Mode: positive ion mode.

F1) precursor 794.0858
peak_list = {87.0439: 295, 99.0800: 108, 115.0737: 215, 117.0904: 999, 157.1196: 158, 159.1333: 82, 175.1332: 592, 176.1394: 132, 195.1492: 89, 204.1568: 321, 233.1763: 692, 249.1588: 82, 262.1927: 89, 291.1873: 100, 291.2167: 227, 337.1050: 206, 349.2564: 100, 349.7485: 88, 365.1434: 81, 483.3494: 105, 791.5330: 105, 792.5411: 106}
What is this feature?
Fragments with one fitting formula: 87.0439 C4H7O2+. RT 525 s.

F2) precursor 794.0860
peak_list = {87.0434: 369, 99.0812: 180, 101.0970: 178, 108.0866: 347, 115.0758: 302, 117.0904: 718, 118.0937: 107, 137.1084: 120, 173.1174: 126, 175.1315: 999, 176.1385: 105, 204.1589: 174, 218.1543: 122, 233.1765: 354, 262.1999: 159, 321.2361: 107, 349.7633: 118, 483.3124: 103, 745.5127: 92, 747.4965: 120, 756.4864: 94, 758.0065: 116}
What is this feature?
Fragments with one fitting formula: 115.0758 C6H11O2+, 99.0812 C6H11O+, 87.0434 C4H7O2+. RT 527 s.

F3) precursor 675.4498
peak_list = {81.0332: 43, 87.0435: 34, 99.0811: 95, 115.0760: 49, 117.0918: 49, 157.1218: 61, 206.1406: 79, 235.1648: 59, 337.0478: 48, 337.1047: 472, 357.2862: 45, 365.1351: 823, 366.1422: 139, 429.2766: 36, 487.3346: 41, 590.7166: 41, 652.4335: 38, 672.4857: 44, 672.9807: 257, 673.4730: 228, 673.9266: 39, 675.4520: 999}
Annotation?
Fragments with one fitting formula: 117.0918 C6H13O2+, 115.0760 C6H11O2+, 99.0811 C6H11O+. RT 528 s.

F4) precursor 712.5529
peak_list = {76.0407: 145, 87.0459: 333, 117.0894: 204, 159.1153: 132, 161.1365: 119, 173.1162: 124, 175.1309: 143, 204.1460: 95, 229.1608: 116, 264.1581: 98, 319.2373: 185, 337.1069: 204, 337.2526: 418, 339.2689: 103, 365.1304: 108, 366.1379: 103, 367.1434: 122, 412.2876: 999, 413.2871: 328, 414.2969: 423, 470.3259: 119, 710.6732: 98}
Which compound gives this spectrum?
Best ion formula, uncertain: C44H74NO6+. This scan alone may not settle the call. RT 528 s.

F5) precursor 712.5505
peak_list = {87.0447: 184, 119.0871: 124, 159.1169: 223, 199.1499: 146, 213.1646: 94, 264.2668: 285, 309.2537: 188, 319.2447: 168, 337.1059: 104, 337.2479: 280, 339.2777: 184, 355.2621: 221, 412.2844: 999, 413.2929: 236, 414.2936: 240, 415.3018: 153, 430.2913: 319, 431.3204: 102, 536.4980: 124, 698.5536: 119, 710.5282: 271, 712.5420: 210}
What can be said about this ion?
Best ion formula, uncertain: C44H74NO6+. This scan alone may not settle the call. RT 530 s.

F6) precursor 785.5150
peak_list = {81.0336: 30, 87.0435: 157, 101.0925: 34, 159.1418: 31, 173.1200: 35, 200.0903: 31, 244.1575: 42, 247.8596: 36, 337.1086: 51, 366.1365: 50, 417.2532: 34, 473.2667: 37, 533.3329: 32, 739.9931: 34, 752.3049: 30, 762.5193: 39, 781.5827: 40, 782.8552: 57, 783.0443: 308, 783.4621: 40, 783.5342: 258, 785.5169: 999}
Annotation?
Fragments with one fitting formula: 87.0435 C4H7O2+, 81.0336 C5H5O+. RT 530 s.

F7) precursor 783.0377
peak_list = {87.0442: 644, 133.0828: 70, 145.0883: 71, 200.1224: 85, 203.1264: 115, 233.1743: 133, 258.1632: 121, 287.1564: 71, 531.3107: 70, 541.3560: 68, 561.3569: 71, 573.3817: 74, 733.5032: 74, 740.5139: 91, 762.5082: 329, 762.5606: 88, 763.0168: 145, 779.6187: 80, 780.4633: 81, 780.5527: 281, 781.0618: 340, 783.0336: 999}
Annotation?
Fragments with one fitting formula: 87.0442 C4H7O2+. RT 532 s.

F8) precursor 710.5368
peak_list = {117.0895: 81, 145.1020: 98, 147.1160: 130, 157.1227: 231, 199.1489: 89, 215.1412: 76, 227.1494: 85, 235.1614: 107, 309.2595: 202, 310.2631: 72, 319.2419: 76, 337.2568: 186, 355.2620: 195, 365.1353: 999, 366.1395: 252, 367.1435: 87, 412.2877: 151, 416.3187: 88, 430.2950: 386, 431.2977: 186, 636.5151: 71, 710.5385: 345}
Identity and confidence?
Best ion formula, uncertain: C44H72NO6+. This scan alone may not settle the call. RT 532 s.

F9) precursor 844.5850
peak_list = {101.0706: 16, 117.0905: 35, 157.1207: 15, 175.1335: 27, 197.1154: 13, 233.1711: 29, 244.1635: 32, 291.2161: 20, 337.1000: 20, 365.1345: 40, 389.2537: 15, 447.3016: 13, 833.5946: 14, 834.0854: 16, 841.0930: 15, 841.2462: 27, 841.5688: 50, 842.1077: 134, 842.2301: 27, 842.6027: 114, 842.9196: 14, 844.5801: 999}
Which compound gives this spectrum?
Fragments with one fitting formula: 101.0706 C4H9N2O+. RT 533 s.

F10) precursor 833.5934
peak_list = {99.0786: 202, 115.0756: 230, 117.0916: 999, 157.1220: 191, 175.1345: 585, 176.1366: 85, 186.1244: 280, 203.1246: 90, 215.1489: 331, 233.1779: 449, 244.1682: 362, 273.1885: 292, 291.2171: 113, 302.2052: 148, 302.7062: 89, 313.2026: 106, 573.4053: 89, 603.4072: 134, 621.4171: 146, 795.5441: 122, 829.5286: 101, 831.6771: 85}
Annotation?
Fragments with one fitting formula: 117.0916 C6H13O2+, 115.0756 C6H11O2+. RT 533 s.

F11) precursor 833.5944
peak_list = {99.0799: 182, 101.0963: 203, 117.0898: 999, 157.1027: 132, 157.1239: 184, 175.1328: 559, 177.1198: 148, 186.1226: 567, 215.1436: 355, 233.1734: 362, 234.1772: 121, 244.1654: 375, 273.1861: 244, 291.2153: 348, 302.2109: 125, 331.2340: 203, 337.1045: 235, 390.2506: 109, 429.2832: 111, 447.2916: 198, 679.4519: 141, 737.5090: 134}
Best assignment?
Fragments with one fitting formula: 101.0963 C6H13O+. RT 534 s.

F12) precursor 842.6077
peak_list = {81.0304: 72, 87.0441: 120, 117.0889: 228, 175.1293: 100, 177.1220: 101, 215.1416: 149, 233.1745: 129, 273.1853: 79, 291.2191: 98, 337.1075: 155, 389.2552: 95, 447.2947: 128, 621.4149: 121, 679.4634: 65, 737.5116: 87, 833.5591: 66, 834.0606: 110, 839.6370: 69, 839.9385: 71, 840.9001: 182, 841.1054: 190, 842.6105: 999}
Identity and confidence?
Fragments with one fitting formula: 87.0441 C4H7O2+. RT 534 s.

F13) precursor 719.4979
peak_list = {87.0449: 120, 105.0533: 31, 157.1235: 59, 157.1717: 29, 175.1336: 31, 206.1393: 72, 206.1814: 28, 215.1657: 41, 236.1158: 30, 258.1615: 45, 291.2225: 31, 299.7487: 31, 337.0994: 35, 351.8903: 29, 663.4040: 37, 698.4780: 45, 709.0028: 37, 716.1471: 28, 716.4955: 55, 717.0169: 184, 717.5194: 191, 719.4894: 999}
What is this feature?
Fragments with one fitting formula: 87.0449 C4H7O2+. RT 534 s.

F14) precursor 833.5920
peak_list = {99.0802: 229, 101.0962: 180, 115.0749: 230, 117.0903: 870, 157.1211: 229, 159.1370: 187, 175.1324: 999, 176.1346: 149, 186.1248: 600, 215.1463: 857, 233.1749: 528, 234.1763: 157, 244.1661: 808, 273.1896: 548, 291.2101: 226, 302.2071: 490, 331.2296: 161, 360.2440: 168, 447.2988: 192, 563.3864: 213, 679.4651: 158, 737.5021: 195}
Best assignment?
Fragments with one fitting formula: 101.0962 C6H13O+. RT 535 s.

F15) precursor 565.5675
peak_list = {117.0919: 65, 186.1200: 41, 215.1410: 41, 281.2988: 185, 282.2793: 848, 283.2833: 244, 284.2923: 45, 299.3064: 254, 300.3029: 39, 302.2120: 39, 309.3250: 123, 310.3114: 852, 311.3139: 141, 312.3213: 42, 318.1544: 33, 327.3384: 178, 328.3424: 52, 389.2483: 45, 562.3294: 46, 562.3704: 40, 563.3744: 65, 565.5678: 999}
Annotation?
Fragment formulas: 327.3384 C20H43N2O+, 310.3114 C20H40NO+, 309.3250 C20H41N2+, 299.3064 C18H39N2O+, 282.2793 C18H36NO+, 117.0919 C6H13O2+. [M+H]+ of C36H72N2O2; probably N-[2-(hexadecanoylamino)ethyl]octadecanamide, CCCCCCCCCCCCCCCCCC(=O)NCCNC(=O)CCCCCCCCCCCCCCC or a near isomer. RT 535 s.
Candidates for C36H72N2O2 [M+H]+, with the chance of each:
  N-[2-(hexadecanoylamino)ethyl]octadecanamide, CCCCCCCCCCCCCCCCCC(=O)NCCNC(=O)CCCCCCCCCCCCCCC 71%
  none of these 29%

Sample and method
Sample origin: Homo sapiens
MS platform: maXis
Sample: material: feces
Project: Danone fermentation study
Tags: fecal, fermentation, fermented foods
